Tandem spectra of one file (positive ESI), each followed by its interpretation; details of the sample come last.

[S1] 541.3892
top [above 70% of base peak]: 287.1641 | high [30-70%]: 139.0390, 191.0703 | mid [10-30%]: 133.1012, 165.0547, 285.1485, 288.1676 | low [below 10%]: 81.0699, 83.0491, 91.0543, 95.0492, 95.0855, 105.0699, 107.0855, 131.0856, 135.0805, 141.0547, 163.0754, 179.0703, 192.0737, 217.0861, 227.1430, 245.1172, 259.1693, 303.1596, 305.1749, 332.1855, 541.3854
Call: Best ion formula, uncertain: C34H53O5+. (p = 0.65). RT = 577 s.
Peaks:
83.0491 = C5H7O+
95.0492 = C6H7O+
139.0390 = C7H7O3+
141.0547 = C7H9O3+
165.0547 = C9H9O3+
191.0703 = C11H11O3+
227.1430 = C16H19O+
285.1485 = C18H21O3+
287.1641 = C18H23O3+
541.3854 = C34H53O5+ precursor

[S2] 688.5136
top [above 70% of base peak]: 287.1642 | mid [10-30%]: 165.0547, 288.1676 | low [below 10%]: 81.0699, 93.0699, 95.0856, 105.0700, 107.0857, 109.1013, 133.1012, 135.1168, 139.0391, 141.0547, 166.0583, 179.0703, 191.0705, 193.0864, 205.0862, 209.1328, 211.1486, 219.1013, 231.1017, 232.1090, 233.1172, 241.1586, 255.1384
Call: Formula candidates: C41H70NO7+ (score 0.53, explains 92%). The first would be C41H69NO7 as [M+H]+. Under C41H70NO7+: peaks explained: 287.1642 C18H23O3+, 165.0547 C9H9O3+. RT = 582 s

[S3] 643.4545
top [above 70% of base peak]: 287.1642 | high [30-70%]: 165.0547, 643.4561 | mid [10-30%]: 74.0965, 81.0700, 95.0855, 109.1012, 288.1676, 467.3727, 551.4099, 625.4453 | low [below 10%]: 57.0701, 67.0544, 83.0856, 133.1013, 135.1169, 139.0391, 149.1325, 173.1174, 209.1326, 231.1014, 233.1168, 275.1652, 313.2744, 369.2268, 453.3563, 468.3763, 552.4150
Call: Neutral losses: H2O to 625.4453. By mass alone: 149.1325 C11H17+, 139.0391 C7H7O3+, 109.1012 C8H13+, 95.0855 C7H11+, 81.0700 C6H9+, 74.0965 C4H12N+, 67.0544 C5H7+, 57.0701 C4H9+. RT = 583 s

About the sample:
Sample origin: Alternaria
Mass spectrometer: Q Exactive
Study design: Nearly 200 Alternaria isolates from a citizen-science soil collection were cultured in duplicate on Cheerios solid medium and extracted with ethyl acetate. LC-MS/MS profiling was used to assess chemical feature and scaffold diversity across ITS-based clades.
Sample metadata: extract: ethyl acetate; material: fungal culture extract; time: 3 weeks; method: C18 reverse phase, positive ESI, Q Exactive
Project: Chemical and Genetic Fungal Diversity
Accession: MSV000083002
